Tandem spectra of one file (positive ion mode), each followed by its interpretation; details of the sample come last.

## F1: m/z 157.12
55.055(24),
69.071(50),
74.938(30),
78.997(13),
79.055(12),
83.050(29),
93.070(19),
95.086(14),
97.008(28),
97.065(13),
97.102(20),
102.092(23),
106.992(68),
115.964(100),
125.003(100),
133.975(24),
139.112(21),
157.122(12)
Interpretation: Low-mass fragments fit 102.092 C5H12NO+, 97.065 C6H9O+, 83.050 C5H7O+. It comes off at 4.0 min.

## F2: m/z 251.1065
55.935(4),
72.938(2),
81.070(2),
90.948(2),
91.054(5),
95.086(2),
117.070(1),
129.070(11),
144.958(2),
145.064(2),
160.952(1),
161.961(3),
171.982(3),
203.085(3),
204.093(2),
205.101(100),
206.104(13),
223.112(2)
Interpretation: Low-mass fragments fit 129.070 C10H9+, 91.054 C7H7+. It comes off at 3.9 min.

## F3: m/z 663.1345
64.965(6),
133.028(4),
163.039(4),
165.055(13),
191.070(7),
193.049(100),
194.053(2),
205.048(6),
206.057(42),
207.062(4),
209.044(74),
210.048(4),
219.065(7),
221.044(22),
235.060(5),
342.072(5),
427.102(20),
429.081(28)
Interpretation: Unassigned. It comes off at 4.2 min.

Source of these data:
Sample origin: Euphorbiaceae
Instrument: Q-Exactive Plus
Preparation in this study: Crude EtOAc extracts of plant material; Q-Exactive Plus, data-dependent MS2, positive ionisation mode.
Run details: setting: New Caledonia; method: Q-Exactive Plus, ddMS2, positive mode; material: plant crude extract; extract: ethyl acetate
Dataset: New Caledonian Euphorbiaceae part1
Repository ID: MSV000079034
